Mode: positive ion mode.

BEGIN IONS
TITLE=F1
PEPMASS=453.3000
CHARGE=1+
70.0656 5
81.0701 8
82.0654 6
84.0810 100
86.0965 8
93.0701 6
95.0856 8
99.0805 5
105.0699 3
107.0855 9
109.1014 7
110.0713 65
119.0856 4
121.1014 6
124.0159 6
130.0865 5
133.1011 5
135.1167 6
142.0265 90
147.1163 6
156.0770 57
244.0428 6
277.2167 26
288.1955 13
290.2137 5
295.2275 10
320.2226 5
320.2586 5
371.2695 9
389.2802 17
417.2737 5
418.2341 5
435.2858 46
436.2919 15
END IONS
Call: By mass alone: 135.1167 C10H15+, 121.1014 C9H13+, 109.1014 C8H13+, 107.0855 C8H11+, 95.0856 C7H11+, 93.0701 C7H9+, 86.0965 C5H12N+, 84.0810 C5H10N+, 82.0654 C5H8N+, 81.0701 C6H9+, 70.0656 C4H8N+. Often a marker: 84.0810 (lysine or pipecolate immonium); isomers are possible. Formula: undetermined. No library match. Eluted at 191 s.

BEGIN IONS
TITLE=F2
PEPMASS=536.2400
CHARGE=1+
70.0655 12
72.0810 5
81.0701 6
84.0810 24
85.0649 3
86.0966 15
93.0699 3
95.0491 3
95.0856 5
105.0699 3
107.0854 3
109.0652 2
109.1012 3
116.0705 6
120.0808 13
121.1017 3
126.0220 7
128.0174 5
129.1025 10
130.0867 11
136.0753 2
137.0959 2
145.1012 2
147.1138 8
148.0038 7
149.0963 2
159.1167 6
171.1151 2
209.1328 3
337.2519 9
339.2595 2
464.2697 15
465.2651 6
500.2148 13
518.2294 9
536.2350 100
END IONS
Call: Precursor loses H2O to 518.2294. By mass alone: 159.1167 C12H15+, 145.1012 C11H13+, 121.1017 C9H13+, 120.0808 C8H10N+, 116.0705 C5H10NO2+, 109.1012 C8H13+, 107.0854 C8H11+, 105.0699 C8H9+, 95.0856 C7H11+, 93.0699 C7H9+, 86.0966 C5H12N+, 84.0810 C5H10N+, 81.0701 C6H9+, 72.0810 C4H10N+, 70.0655 C4H8N+. Often a marker: 120.0808 (phenylalanine immonium), 86.0966 (leucine or isoleucine immonium), 84.0810 (lysine or pipecolate immonium); isomers are possible. Formula: undetermined. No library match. Eluted at 186 s.

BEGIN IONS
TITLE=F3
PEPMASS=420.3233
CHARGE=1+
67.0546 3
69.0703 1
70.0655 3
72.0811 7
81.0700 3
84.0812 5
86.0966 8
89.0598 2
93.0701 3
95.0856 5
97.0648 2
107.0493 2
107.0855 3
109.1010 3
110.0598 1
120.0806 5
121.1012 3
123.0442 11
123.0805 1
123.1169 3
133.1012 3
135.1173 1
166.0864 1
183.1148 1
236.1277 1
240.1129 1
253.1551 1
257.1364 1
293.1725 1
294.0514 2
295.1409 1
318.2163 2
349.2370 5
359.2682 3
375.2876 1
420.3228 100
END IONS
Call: By mass alone: 135.1173 C10H15+, 133.1012 C10H13+, 123.1169 C9H15+, 121.1012 C9H13+, 120.0806 C8H10N+, 109.1010 C8H13+, 107.0855 C8H11+, 95.0856 C7H11+, 93.0701 C7H9+, 89.0598 C4H9O2+, 86.0966 C5H12N+, 84.0812 C5H10N+, 81.0700 C6H9+, 72.0811 C4H10N+, 70.0655 C4H8N+, 69.0703 C5H9+, 67.0546 C5H7+. Often a marker: 120.0806 (phenylalanine immonium), 86.0966 (leucine or isoleucine immonium), 84.0812 (lysine or pipecolate immonium); isomers are possible. Formula: undetermined. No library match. Eluted at 189 s.

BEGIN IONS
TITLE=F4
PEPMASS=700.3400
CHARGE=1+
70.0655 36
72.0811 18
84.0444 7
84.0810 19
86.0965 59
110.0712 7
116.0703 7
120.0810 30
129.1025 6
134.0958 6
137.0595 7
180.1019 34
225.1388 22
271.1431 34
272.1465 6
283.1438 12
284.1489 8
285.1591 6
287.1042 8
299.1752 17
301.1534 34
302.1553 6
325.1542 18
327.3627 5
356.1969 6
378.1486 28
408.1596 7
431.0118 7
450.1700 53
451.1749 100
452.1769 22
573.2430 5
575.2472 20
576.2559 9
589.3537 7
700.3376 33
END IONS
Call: By mass alone: 120.0810 C8H10N+, 116.0703 C5H10NO2+, 86.0965 C5H12N+, 84.0810 C5H10N+, 84.0444 C4H6NO+, 72.0811 C4H10N+, 70.0655 C4H8N+. Often a marker: 120.0810 (phenylalanine immonium), 86.0965 (leucine or isoleucine immonium), 84.0810 (lysine or pipecolate immonium); isomers are possible. Formula: undetermined. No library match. Eluted at 189 s.

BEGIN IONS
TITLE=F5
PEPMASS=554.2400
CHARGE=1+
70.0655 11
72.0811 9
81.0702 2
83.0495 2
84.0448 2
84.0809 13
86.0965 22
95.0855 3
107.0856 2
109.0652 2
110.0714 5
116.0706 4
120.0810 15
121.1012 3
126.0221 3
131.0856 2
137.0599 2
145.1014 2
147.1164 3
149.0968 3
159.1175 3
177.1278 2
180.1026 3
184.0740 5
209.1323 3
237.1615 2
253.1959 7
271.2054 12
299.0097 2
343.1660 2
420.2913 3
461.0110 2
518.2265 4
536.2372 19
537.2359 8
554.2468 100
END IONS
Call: By mass alone: 159.1175 C12H15+, 149.0968 C10H13O+, 147.1164 C11H15+, 145.1014 C11H13+, 131.0856 C10H11+, 121.1012 C9H13+, 120.0810 C8H10N+, 116.0706 C5H10NO2+, 107.0856 C8H11+, 95.0855 C7H11+, 86.0965 C5H12N+, 84.0809 C5H10N+, 84.0448 C4H6NO+, 81.0702 C6H9+, 72.0811 C4H10N+, 70.0655 C4H8N+. Often a marker: 120.0810 (phenylalanine immonium), 84.0809 (lysine or pipecolate immonium), 70.0655 (proline immonium); isomers are possible. Ranked ion formulas (unconfirmed): C23H40NO14+ (score 0.14, explains 87%). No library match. Eluted at 192 s.

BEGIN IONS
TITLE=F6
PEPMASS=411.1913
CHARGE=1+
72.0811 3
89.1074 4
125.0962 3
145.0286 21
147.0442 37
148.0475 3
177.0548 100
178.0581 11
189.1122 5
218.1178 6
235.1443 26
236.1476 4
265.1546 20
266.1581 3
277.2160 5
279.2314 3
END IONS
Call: Likely COc1cc(C=CC(=O)NCCCCNC(=O)C=Cc2ccc(O)cc2)ccc1O (C23H26N2O5, [M+H]+). Likely class: Cinnamic acids and derivatives. Eluted at 189 s.
Possible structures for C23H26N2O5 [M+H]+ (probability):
  COc1cc(C=CC(=O)NCCCCNC(=O)C=Cc2ccc(O)cc2)ccc1O: 72%
  Coumaroyl feruloylputrescine, COc1cc(C=CC(=O)N(CCCCN)C(=O)C=Cc2ccc(O)cc2)ccc1O: 4%
  none of these: 24%
Peak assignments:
  265.1546 = C14H21N2O3+
  235.1443 = C13H19N2O2+ (*NCCCCNC(=O)C=Cc1ccc(O)cc1)
  218.1178 = C13H16NO2+ (*CCCCNC(=O)C=Cc1ccc(O)cc1)
  189.1122 = C9H17O4+
  177.0548 = C10H9O3+ feruloyl acylium
  147.0442 = C9H7O2+ coumaroyl acylium
  145.0286 = C9H5O2+

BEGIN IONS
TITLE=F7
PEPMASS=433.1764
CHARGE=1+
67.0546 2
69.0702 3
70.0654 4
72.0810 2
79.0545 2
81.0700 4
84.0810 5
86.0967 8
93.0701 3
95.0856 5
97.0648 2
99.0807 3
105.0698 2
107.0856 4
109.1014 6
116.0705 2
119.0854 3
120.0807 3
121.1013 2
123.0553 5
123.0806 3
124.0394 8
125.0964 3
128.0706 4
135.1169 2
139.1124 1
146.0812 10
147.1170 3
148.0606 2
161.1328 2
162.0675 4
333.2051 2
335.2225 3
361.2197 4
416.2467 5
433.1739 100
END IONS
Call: Tentatively COc1cc(C=CC(=O)NCCCCNC(=O)C=Cc2ccc(O)cc2)ccc1O (C23H26N2O5, [M+Na]+). Another ion of the same compound would help confirm this. Eluted at 189 s.
Peak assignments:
  433.1739 = C23H26N2NaO5+ (precursor)
  162.0675 = C10H10O2+•
  161.1328 = C12H17+
  148.0606 = C5H10NO4+
  147.1170 = C11H15+
  146.0812 = C6H12NO3+
  139.1124 = C9H15O+
  135.1169 = C10H15+
  128.0706 = C6H10NO2+
  125.0964 = C8H13O+
  124.0394 = C6H6NO2+
  123.0806 = C8H11O+
  123.0553 = C6H7N2O+
  121.1013 = C9H13+
  120.0807 = C8H10N+
  119.0854 = C9H11+
  116.0705 = C5H10NO2+
  109.1014 = C8H13+
  107.0856 = C8H11+
  105.0698 = C8H9+
  99.0807 = C6H11O+
  97.0648 = C6H9O+
  95.0856 = C7H11+
  93.0701 = C7H9+
  86.0967 = C5H12N+
  84.0810 = C5H10N+
  81.0700 = C6H9+
  79.0545 = C6H7+
  72.0810 = C4H10N+
  70.0654 = C4H8N+
  69.0702 = C5H9+
  67.0546 = C5H7+

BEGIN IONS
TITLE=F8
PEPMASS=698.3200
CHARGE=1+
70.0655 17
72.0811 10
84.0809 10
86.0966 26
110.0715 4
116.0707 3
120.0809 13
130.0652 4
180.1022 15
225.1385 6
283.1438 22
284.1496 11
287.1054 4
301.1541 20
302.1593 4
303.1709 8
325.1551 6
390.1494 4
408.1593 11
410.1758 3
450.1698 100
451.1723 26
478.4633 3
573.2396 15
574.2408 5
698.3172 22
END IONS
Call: C35H48N5O8S+; most likely C35H47N5O8S as [M+H]+. No structure assigned. A better scan would help confirm this. Eluted at 191 s.
Peak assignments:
  698.3172 = C35H48N5O8S+ (precursor)
  450.1698 = C21H28N3O6S+
  408.1593 = C19H26N3O5S+
  303.1709 = C17H23N2O3+
  180.1022 = C10H14NO2+
  120.0809 = C8H10N+
  86.0966 = C5H12N+
  84.0809 = C5H10N+
  72.0811 = C4H10N+
  70.0655 = C4H8N+

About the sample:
Source: Mus musculus
MS platform: Q Exactive
Study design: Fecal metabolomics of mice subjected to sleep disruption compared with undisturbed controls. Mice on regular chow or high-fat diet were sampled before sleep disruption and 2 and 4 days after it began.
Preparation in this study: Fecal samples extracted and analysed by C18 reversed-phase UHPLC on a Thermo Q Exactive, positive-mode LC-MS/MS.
Material: feces
Strain: C57BL/6N
Medium: regular chow diet
Method: C18 RP UHPLC, Q Exactive, positive mode
Time: day 2 of sleep disruption
Latitude and longitude as deposited: 42.06 N, 87.67 W
Treatment: control (no sleep disruption)
Study: ONR MouseStudy
